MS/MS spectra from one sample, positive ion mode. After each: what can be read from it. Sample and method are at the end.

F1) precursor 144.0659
    62.9300|9.9
    70.0660|11.0 = C4H8N+ (C2H2O3 lost)
    84.0452|14.2 = C4H6NO+ (C2H4O2 lost)
    85.0292|12.6 = C4H5O2+ (C2H5NO lost)
    96.0452|12.0 = C5H6NO+ (CH4O2 lost)
    98.0608|41.9 = C5H8NO+ (CH2O2 lost)
    98.0972|18.8
    121.9668|53.5
    126.0556|20.2 = C6H8NO2+ (H2O lost)
    144.0659|100.0 = C6H10NO3+ precursor
What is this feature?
The ion is C6H10NO3+. Estimated probability 1.00. It comes off at 986 s.

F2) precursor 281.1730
    67.0549|2.0 = C5H7+
    81.0706|2.0 = C6H9+
    85.0287|1.8 = C4H5O2+
    95.0502|1.7 = C6H7O+
    95.0861|5.5 = C7H11+
    109.0654|2.2 = C7H9O+
    109.1014|1.7 = C8H13+
    134.0965|1.8
    263.1641|4.2 = C14H24NaO3+ (H2O lost)
    281.1733|100.0 = C14H26NaO4+ precursor
Identity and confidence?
Best ion formula, uncertain: C14H26NaO4+. This spectrum alone may not be enough to confirm it. Estimated probability 0.79. It comes off at 990 s.
Structure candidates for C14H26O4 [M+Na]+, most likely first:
- Tetradecanedioic acid, O=C(O)CCCCCCCCCCCCC(=O)O 12%
- none of these 88%

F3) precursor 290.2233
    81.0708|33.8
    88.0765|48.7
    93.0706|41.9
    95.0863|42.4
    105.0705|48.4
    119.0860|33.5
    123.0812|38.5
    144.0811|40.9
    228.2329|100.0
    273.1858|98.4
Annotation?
By mass alone: 144.0811 C10H10N+, 123.0812 C8H11O+, 119.0860 C9H11+, 105.0705 C8H9+, 95.0863 C7H11+, 93.0706 C7H9+, 88.0765 C4H10NO+, 81.0708 C6H9+. It comes off at 982 s.

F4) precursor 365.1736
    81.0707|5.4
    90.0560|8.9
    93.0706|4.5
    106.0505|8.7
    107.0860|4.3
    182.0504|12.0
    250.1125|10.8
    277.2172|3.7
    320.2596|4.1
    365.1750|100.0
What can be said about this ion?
By mass alone: 107.0860 C8H11+, 106.0505 C3H8NO3+, 93.0706 C7H9+, 81.0707 C6H9+. It comes off at 984 s.

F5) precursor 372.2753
    60.0452|29.4 = C2H6NO+
    67.0552|11.0 = C5H7+
    79.0551|11.5 = C6H7+
    81.0705|21.2 = C6H9+
    83.0861|10.4 = C6H11+
    95.0864|12.5 = C7H11+
    106.0507|31.9 = C3H8NO3+
    291.1962|21.0 = C18H27O3+ (C2H11NO2 lost)
    309.2060|28.0
    372.2765|100.0 = C20H38NO5+ precursor
Annotation?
Best ion formula, uncertain: C20H38NO5+. Estimated probability 0.72. It comes off at 982 s.

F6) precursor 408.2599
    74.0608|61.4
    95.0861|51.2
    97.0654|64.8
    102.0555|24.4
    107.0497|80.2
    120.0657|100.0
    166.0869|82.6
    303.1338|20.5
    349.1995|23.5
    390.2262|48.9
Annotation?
By mass alone: 107.0497 C7H7O+, 102.0555 C4H8NO2+, 97.0654 C6H9O+, 95.0861 C7H11+, 74.0608 C3H8NO+. It comes off at 979 s.

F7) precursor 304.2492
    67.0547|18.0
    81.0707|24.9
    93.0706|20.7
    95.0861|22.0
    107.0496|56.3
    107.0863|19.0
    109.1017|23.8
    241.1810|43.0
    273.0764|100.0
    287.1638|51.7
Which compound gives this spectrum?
By mass alone: 95.0861 C7H11+, 93.0706 C7H9+, 81.0707 C6H9+, 67.0547 C5H7+. It comes off at 984 s.

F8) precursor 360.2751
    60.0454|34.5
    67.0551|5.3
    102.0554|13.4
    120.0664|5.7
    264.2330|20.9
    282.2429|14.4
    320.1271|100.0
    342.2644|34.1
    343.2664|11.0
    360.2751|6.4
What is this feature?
C19H38NO5+; most likely C19H37NO5 as [M+H]+. No structure assigned. It comes off at 983 s.

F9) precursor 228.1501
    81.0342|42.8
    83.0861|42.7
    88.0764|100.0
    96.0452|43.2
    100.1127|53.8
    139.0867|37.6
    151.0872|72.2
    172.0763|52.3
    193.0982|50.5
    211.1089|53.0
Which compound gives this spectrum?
By mass alone: 100.1127 C6H14N+, 83.0861 C6H11+. It comes off at 986 s.

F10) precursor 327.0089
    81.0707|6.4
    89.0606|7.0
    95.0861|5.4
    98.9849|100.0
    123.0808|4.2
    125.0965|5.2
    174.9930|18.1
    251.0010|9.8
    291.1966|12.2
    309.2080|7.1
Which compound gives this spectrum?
Best ion formula, uncertain: C9H19Cl3O4P+. It comes off at 989 s.

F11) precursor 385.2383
    67.0551|55.2 = C5H7+
    69.0708|60.9 = C5H9+
    81.0707|82.7 = C6H9+
    90.0558|51.0
    91.0548|46.6 = C7H7+
    95.0863|41.7 = C7H11+
    99.0812|44.0 = C6H11O+
    102.0921|100.0
    125.0967|43.9 = C8H13O+
    129.0707|45.1 = C10H9+
Which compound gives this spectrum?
The ion is C24H33O4+. Estimated probability 0.93. It comes off at 982 s.

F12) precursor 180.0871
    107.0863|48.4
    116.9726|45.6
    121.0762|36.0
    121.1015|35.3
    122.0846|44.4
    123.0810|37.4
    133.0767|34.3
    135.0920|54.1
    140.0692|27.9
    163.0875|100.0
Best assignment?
C6H14NO5+; most likely C6H13NO5 as [M+H]+. No structure assigned. Some main peaks are unassigned, so the spectrum may be mixed. It comes off at 981 s.

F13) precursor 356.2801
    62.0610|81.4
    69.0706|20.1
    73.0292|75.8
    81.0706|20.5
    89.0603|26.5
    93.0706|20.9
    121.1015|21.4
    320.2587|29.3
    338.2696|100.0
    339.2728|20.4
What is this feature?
Neutral losses: H2O to 338.2696. By mass alone: 121.1015 C9H13+, 93.0706 C7H9+, 89.0603 C4H9O2+, 81.0706 C6H9+, 73.0292 C3H5O2+, 69.0706 C5H9+. It comes off at 989 s.

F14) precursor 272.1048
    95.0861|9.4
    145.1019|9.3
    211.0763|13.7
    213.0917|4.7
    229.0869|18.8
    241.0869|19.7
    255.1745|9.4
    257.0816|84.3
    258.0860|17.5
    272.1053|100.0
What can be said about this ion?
By mass alone: 145.1019 C11H13+, 95.0861 C7H11+. It comes off at 989 s.

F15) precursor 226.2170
    69.0707|8.5 = C5H9+
    83.0863|10.4 = C6H11+
    86.0608|14.7 = C4H8NO+
    96.0817|7.5 = C6H10N+
    97.1018|7.3 = C7H13+
    100.0764|26.7 = C5H10NO+
    100.1128|67.3 = C6H14N+
    114.0919|7.4 = C6H12NO+
    209.1661|16.2
    226.2171|100.0 = C14H28NO+ precursor
Identity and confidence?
C14H28NO+; most likely C14H27NO as [M+H]+. No structure assigned. Estimated probability 0.84. It comes off at 991 s.

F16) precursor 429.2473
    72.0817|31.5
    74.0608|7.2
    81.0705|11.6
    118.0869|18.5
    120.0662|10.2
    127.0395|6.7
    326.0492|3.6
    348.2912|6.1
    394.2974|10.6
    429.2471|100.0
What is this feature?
By mass alone: 127.0395 C6H7O3+, 120.0662 C4H10NO3+, 118.0869 C5H12NO2+, 81.0705 C6H9+, 74.0608 C3H8NO+. It comes off at 989 s.

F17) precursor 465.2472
    67.0551|3.5 = C5H7+
    81.0706|4.2 = C6H9+
    95.0861|3.4 = C7H11+
    97.0657|2.7 = C6H9O+
    107.0861|2.2 = C8H11+
    204.1850|3.3
    243.0482|10.6 = C8H12NaO7+
    245.0641|18.5 = C8H14NaO7+
    286.2115|4.5
    465.2485|100.0 = C23H38NaO8+ precursor
What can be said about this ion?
C23H38NaO8+; most likely C23H38O8 as [M+Na]+. No structure assigned. This scan alone may not settle the call. Estimated probability 0.92. It comes off at 980 s.

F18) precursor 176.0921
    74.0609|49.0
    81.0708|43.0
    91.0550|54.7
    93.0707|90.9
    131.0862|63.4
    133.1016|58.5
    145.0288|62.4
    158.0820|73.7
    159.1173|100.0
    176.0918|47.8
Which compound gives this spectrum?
C7H14NO4+; most likely C7H13NO4 as [M+H]+. No structure assigned. Some main peaks are unassigned, so the spectrum may be mixed. It comes off at 978 s.

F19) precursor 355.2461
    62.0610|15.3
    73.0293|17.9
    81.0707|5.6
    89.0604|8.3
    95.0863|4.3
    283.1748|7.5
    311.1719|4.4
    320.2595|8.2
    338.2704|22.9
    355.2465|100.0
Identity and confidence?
C18H36NaO5+; most likely C18H36O5 as [M+Na]+. No structure assigned. It comes off at 991 s.

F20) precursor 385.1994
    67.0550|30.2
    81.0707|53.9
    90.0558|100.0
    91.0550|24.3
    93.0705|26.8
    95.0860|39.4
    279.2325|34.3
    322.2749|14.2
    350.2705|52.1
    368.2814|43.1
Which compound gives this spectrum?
By mass alone: 95.0860 C7H11+, 93.0705 C7H9+, 91.0550 C7H7+, 90.0558 C3H8NO2+, 81.0707 C6H9+, 67.0550 C5H7+. It comes off at 978 s.

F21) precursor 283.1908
    67.0552|27.0 = C5H7+
    81.0707|40.4 = C6H9+
    89.0605|100.0
    90.0558|75.0
    93.0705|25.3 = C7H9+
    114.9621|87.9
    133.0866|50.6
    171.0250|28.1
    238.1811|27.4
    265.1808|50.0 = C16H25O3+ (H2O lost)
What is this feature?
C16H27O4+; most likely C16H26O4 as [M+H]+. No structure assigned. Estimated probability 0.86. It comes off at 978 s.

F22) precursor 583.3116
    181.0500|56.4
    253.1147|22.3 = C7H17N4O6+
    277.7953|19.1
    335.2197|17.0 = C15H31N2O6+
    352.1845|18.0 = C26H24O+•
    385.1735|100.0 = C16H25N4O7+
    387.1453|25.9 = C21H23O7+
    421.7629|17.9
    442.2054|17.1
    484.2412|26.8
Best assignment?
C29H44N4NaO7+; most likely C29H44N4O7 as [M+Na]+. No structure assigned. This scan alone may not settle the call. Estimated probability 0.89. It comes off at 980 s.

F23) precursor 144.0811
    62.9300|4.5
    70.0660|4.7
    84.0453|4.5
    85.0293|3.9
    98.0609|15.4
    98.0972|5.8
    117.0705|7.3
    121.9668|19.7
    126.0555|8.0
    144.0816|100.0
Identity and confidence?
Best ion formula, uncertain: C10H10N+. It comes off at 981 s.

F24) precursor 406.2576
    85.0654|3.0 = C5H9O+
    117.0705|27.5 = C9H9+
    131.0858|2.9 = C10H11+
    133.1010|2.9 = C10H13+
    177.0913|3.9 = C11H13O2+
    245.0494|3.0
    335.2200|2.9
    388.2467|17.9
    389.2467|4.2
    406.2590|100.0 = C21H37NNaO5+ precursor
What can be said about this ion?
C21H37NNaO5+; most likely C21H37NO5 as [M+Na]+. No structure assigned. Likely class: Carboxylic acids and derivatives. Another ion of the same compound would help confirm this. Estimated probability 0.84. It comes off at 987 s.

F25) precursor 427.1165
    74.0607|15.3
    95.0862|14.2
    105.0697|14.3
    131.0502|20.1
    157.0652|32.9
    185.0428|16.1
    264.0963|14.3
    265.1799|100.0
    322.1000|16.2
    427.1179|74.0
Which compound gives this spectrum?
By mass alone: 157.0652 C11H9O+, 95.0862 C7H11+, 74.0607 C3H8NO+. It comes off at 977 s.

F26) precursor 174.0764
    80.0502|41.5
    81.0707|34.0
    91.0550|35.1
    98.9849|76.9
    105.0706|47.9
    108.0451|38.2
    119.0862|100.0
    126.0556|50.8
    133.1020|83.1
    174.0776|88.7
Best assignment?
Best ion formula, uncertain: C7H12NO4+. It comes off at 983 s.

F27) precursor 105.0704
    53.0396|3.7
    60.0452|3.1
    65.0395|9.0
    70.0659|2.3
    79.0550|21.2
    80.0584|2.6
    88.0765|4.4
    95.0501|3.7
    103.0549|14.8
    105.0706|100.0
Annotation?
By mass alone: 103.0549 C8H7+, 79.0550 C6H7+. It comes off at 986 s.

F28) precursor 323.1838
    59.0501|3.5 = C3H7O+
    81.0706|5.9 = C6H9+
    87.0449|33.6 = C4H7O2+
    95.0862|8.7 = C7H11+
    101.0605|5.6 = C5H9O2+
    102.0557|3.4
    109.1019|3.2 = C8H13+
    305.1757|12.5
    306.2081|11.2
    323.1845|100.0 = C16H28NaO5+ precursor
Best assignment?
Best ion formula, uncertain: C16H28NaO5+. Estimated probability 0.67. It comes off at 982 s.

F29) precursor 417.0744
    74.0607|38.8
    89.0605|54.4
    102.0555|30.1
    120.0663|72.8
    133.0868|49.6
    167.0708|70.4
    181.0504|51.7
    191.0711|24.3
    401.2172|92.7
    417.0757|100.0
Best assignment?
By mass alone: 133.0868 C6H13O3+, 120.0663 C4H10NO3+, 102.0555 C4H8NO2+, 89.0605 C4H9O2+, 74.0607 C3H8NO+. It comes off at 986 s.

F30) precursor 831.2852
    175.0372|61.2 = C8H8NaO3+
    176.0415|5.1
    205.0484|1.3
    439.1381|3.8 = C22H24NaO8+
    440.1441|1.3
    453.1536|8.2 = C23H26NaO8+
    636.2208|1.4
    637.2263|1.4
    831.2861|100.0 = C42H48NaO16+ precursor
What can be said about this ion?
C42H48NaO16+; most likely C42H48O16 as [M+Na]+. No structure assigned. Estimated probability 0.83. It comes off at 988 s.
Structure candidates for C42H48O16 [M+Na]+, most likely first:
- COc1cc(C(=O)C(CO)Oc2c(OC)cc(C3OCC4C(c5cc(OC)c(OC(CO)C(O)c6ccc(O)c(OC)c6)c(OC)c5)OCC34)cc2OC)ccc1O (in silico) 7%
- COc1cc(C(=O)C(CO)Oc2ccc(C(O)C(CO)Oc3c(OC)cc(C4OCC5C(c6cc(OC)c(O)c(OC)c6)OCC45)cc3OC)cc2OC)ccc1O (in silico) 3%
- COc1cc(C(=O)C(CO)Oc2c(OC)cc(C3OCC4C(c5cc(OC)c(OC(CO)C(O)c6cccc(O)c6OC)c(OC)c5)OCC34)cc2OC)ccc1O (in silico) 3%
- none of these 87%

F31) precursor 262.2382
    56.0503|4.8 = C3H6N+
    74.0607|6.8 = C3H8NO+
    88.0766|14.3 = C4H10NO+
    107.0861|4.9 = C8H11+
    111.0445|8.4
    118.0868|5.1 = C5H12NO2+
    122.0815|6.1 = C4H12NO3+
    214.2171|42.5 = C13H28NO+ (CH4O2 lost)
    215.2203|7.0
    262.2384|100.0 = C14H32NO3+ precursor
What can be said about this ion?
C14H32NO3+; most likely C14H31NO3 as [M+H]+. No structure assigned. Estimated probability 0.79. It comes off at 979 s.

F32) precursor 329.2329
    67.0551|37.7 = C5H7+
    81.0706|47.6 = C6H9+
    93.0707|44.5 = C7H9+
    95.0863|56.7 = C7H11+
    98.9848|98.4
    107.0863|32.5 = C8H11+
    109.1019|31.8 = C8H13+
    275.2007|62.6
    293.2124|100.0 = C18H29O3+ (2 H2O lost)
    311.2226|65.8 = C18H31O4+ (H2O lost)
What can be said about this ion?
Tentatively the lipid FA 18:2;O3 (C18H32O5, [M+H]+). Estimated probability 0.55. It comes off at 991 s.

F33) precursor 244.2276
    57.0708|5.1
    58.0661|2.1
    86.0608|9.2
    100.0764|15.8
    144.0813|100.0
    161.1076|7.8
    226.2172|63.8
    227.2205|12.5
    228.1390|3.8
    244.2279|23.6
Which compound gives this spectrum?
C14H30NO2+; most likely C14H29NO2 as [M+H]+. No structure assigned. Some main peaks are unassigned, so the spectrum may be mixed. It comes off at 990 s.

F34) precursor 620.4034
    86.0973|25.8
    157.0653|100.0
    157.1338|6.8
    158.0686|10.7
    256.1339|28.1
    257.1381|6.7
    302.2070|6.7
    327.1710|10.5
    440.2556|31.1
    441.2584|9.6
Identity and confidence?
By mass alone: 157.0653 C11H9O+, 86.0973 C5H12N+. It comes off at 985 s.

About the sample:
Species: Cyrtopodium glutiniferum
Instrument: Q Exactive Plus
Preparation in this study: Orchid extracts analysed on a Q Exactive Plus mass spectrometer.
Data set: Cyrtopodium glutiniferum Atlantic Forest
